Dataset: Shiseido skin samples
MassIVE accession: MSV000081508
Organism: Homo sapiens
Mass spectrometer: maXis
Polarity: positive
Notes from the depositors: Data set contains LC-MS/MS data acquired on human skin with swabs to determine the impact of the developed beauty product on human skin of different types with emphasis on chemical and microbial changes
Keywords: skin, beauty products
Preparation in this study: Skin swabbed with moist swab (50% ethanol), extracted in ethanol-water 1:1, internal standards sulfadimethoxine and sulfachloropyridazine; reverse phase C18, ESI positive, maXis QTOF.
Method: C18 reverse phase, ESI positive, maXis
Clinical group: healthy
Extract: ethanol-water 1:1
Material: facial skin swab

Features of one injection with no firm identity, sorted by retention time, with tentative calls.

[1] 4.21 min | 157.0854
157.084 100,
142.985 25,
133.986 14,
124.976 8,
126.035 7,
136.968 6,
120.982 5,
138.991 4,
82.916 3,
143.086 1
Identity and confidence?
Tentative composition C6H14NaO3+. A better scan would help confirm this.

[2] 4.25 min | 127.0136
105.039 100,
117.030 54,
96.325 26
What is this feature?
Reads as inorganic or metal-containing ion. A better scan would help confirm this. (p = 0.58)

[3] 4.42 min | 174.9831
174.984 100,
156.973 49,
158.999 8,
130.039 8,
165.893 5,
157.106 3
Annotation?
Reads as inorganic or metal-containing ion. A better scan would help confirm this. (p = 0.76)

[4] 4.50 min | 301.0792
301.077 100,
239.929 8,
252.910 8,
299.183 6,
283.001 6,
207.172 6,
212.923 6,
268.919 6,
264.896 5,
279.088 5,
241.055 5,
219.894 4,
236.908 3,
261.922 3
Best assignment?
Tentative composition C18H15NaOP+. This ion alone may not settle the call.

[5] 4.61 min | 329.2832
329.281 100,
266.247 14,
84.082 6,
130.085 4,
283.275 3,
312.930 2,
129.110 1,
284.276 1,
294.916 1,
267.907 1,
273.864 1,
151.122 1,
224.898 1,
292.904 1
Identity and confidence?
Tentative composition C18H37N2O3+. Likely class: Carboxylic acids and derivatives. (p = 0.56).
Ranked candidates for C18H36N2O3 [M+H]+: Lys-C12:0, CCCCCCCCCCCC(=O)NC(CCCCN)C(=O)O, p=0.09; Lauroyl Lysine, CCCCCCCCCCCC(=O)NCCCCC(N)C(=O)O, p=0.07; other, p=0.84
Peak assignments: 84.082: C5H10N+; 130.085: C6H12NO2+ (loss of C12H25NO); 151.122: C9H15N2+ (loss of C9H22O3); 266.247: C17H32NO+ (loss of CH5NO2); 283.275: C17H35N2O+ (loss of CH2O2); 329.281: C18H37N2O3+ precursor

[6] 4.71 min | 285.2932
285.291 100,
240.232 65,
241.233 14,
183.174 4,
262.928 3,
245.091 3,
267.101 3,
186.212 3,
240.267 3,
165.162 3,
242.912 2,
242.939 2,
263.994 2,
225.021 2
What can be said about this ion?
Tentative composition C17H37N2O+. A better scan would help confirm this. (p = 0.67).
Ranked candidates for C17H36N2O [M+H]+: N-[2-(dimethylamino)ethyl]tridecanamide, CCCCCCCCCCCCC(=O)NCCN(C)C, p=0.17; N-[3-(Dimethylamino)propyl]dodecanamide, CCCCCCCCCCCC(=O)NCCCN(C)C, p=0.07; N-[3-(ethylamino)propyl]dodecanamide, CCCCCCCCCCCC(=O)NCCCNCC, p=0.03; other, p=0.73
Peak assignments: 183.174: C12H23O+ (loss of C5H14N2); 240.232: C15H30NO+ (loss of C2H7N); 240.267: C16H34N+ (loss of CH3NO); 285.291: C17H37N2O+ precursor

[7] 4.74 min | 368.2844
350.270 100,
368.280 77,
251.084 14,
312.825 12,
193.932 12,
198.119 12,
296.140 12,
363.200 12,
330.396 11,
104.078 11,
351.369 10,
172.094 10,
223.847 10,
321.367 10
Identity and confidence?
Tentative composition C21H38NO4+. A better scan would help confirm this.

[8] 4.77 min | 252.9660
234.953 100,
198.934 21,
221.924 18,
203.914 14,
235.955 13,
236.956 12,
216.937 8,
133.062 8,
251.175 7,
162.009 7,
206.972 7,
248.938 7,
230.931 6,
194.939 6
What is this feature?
Reads as inorganic or metal-containing ion. A better scan would help confirm this. (p = 0.64)

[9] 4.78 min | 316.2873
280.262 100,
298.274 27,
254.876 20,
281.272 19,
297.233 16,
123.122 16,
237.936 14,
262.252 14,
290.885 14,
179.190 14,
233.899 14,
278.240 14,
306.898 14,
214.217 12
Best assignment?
Tentative composition C18H38NO3+. Some main peaks are unassigned, so the spectrum may be mixed.

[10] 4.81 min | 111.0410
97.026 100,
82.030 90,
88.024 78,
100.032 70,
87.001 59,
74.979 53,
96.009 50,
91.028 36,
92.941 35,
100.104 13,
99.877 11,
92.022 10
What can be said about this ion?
No formula scored well. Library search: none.

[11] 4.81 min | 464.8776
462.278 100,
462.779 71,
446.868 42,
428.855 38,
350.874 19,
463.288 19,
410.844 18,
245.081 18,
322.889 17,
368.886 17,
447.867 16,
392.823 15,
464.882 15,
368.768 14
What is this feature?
Neutral losses: H2O to 446.868, 2 H2O to 428.855, 3 H2O to 410.844. No formula scored well. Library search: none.

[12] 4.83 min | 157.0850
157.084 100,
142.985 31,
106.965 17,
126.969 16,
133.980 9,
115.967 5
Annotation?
Reads as inorganic or metal-containing ion. A better scan would help confirm this. (p = 0.75)

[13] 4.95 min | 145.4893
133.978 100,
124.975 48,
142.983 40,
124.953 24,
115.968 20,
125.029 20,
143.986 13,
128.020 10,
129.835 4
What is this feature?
Reads as inorganic or metal-containing ion. (p = 0.80)

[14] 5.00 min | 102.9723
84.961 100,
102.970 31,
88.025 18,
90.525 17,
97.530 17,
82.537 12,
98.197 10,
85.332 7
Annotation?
Reads as inorganic or metal-containing ion. A better scan would help confirm this. (p = 0.74)

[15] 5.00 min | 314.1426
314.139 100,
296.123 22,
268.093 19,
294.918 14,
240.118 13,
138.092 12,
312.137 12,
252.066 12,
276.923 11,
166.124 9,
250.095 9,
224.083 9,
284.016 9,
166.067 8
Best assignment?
Tentative composition C18H20NO4+. A better scan would help confirm this.
